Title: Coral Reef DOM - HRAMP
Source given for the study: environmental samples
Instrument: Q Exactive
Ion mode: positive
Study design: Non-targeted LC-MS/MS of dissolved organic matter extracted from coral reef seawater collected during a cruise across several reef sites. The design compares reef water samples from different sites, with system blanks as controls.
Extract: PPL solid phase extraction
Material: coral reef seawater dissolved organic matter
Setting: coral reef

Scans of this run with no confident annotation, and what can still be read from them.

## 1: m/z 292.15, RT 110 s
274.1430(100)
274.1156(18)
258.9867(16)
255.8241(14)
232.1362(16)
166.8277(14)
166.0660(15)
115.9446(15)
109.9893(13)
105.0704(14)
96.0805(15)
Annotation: Small ions: 105.0704 C8H9+, 96.0805 C6H10N+.

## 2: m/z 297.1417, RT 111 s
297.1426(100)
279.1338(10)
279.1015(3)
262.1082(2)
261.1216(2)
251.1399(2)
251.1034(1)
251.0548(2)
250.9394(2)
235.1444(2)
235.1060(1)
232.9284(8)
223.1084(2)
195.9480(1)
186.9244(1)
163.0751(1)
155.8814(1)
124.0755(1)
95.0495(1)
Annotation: Small ions: 124.0755 C7H10NO+, 95.0495 C6H7O+.

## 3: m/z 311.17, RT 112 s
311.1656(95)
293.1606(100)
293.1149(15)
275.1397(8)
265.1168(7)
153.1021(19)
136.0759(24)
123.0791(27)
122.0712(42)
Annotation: Small ions: 153.1021 C8H13N2O+, 136.0759 C8H10NO+, 122.0712 C6H8N3+.

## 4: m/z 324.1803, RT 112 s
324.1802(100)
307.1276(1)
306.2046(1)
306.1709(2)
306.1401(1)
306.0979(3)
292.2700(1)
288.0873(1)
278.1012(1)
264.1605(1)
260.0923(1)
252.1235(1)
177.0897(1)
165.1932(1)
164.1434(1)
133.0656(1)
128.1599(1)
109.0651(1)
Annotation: Small ions: 164.1434 C11H18N+, 109.0651 C7H9O+.

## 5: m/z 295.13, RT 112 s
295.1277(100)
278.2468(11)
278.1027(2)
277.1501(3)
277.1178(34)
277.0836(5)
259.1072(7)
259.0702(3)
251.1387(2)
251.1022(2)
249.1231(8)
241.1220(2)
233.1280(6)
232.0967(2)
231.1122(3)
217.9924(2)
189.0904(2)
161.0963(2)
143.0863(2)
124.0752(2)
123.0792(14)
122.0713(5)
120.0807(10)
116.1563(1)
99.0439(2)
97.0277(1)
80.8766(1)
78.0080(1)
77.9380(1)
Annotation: Small ions: 122.0713 C6H8N3+, 120.0807 C8H10N+.

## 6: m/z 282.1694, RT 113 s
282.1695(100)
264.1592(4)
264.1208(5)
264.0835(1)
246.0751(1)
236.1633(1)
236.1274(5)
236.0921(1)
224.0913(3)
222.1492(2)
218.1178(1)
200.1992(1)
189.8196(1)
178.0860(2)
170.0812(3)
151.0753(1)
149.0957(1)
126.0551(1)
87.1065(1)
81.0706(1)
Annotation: Small ions: 170.0812 C8H12NO3+, 126.0551 C6H8NO2+.

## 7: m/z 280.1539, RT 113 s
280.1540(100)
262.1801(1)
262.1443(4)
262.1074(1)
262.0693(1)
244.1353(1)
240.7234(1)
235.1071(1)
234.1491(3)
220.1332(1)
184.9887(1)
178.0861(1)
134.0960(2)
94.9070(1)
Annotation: Small ions: 134.0960 C9H12N+.

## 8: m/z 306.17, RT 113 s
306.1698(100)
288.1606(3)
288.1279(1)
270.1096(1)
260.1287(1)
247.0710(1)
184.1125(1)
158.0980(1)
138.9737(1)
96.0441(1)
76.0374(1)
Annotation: Small ions: 96.0441 C5H6NO+.

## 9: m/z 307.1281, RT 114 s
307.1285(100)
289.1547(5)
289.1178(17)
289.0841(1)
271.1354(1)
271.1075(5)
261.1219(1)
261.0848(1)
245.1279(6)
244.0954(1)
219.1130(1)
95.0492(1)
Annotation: Unassigned.

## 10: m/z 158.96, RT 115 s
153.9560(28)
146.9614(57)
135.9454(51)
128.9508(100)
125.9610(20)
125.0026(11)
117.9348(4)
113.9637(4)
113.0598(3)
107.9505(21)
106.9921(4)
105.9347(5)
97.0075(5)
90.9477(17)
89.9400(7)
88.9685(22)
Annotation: Reads as inorganic or metal-containing ion.

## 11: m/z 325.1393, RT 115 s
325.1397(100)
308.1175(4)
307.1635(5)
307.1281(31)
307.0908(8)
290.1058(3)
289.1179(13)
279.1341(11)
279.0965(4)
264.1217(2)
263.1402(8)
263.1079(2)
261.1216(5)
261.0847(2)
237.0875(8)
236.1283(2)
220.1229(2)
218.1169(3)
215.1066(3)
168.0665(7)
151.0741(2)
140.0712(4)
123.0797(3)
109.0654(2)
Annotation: Small ions: 140.0712 C7H10NO2+, 109.0654 C7H9O+.

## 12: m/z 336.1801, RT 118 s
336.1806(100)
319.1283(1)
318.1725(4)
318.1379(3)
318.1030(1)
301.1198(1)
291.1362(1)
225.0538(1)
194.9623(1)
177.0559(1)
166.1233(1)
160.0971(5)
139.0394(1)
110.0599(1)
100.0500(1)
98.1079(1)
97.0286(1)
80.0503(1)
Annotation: Small ions: 166.1233 C10H16NO+, 160.0971 C7H14NO3+, 139.0394 C7H7O3+, 110.0599 C6H8NO+, 100.0500 C3H6N3O+, 97.0286 C5H5O2+.

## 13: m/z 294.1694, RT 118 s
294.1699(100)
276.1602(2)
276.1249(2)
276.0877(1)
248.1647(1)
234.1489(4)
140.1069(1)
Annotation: Small ions: 140.1069 C8H14NO+.

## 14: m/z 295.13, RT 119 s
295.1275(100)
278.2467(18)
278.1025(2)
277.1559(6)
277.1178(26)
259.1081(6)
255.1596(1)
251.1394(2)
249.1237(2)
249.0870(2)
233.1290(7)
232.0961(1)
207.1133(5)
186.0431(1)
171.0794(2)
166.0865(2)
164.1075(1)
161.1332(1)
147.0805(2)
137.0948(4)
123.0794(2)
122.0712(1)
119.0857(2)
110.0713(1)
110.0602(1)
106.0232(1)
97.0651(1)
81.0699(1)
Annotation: Small ions: 166.0865 C9H12NO2+, 122.0712 C6H8N3+, 119.0857 C9H11+, 110.0713 C5H8N3+, 110.0602 C6H8NO+.

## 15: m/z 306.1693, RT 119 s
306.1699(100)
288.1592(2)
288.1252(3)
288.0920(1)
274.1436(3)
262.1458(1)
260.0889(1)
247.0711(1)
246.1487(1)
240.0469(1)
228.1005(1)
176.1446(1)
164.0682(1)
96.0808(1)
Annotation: Small ions: 96.0808 C6H10N+.

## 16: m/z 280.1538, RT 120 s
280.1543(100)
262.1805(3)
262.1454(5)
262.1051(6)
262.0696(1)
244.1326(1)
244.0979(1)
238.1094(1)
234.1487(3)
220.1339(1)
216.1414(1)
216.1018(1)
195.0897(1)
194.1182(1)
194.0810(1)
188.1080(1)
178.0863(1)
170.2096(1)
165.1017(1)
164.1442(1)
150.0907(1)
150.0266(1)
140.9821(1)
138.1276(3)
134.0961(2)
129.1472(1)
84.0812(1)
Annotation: Small ions: 138.1276 C9H16N+, 134.0961 C9H12N+, 84.0812 C5H10N+.
